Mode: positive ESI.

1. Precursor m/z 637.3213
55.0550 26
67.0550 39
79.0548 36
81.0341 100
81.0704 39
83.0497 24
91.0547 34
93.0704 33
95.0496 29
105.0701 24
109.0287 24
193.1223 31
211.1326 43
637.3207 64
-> Best ion formula, uncertain: C33H49O12+. Estimated probability 0.56. Energy setting: 27.5.
Peak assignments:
  55.0550 C4H7+
  67.0550 C5H7+
  79.0548 C6H7+
  81.0341 C5H5O+
  81.0704 C6H9+
  83.0497 C5H7O+
  91.0547 C7H7+
  93.0704 C7H9+
  95.0496 C6H7O+
  105.0701 C8H9+
  109.0287 C6H5O2+
  193.1223 C12H17O2+
  211.1326 C12H19O3+
  637.3207 C33H49O12+ (precursor)

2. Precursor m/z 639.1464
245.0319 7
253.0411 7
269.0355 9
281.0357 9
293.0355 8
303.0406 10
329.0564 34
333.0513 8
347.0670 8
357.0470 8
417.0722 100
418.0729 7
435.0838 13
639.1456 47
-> Formula candidates: C30H27N2O14+ 0.12. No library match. Energy setting: 27.5.

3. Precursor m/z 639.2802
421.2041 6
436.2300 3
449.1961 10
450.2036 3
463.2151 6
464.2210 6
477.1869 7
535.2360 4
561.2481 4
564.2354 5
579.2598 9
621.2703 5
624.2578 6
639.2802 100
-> Ion C36H39N4O7+, likely [M+H]+ of C36H38N4O7; structure open. Estimated probability 0.81. Energy setting: 27.5.
Peak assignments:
  421.2041 C29H27NO2+•
  463.2151 C31H29NO3+•
  464.2210 C31H30NO3+
  561.2481 C34H33N4O4+
  564.2354 C33H32N4O5+•
  579.2598 C34H35N4O5+
  621.2703 C36H37N4O6+
  624.2578 C35H36N4O7+•
  639.2802 C36H39N4O7+ (precursor)

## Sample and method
Species named by the depositors: Kadsura longipedunculata
Instrument: Q Exactive
Data set: Reference metabolome of Kadsura longipedunculata, several tissues, redundant spectra removed
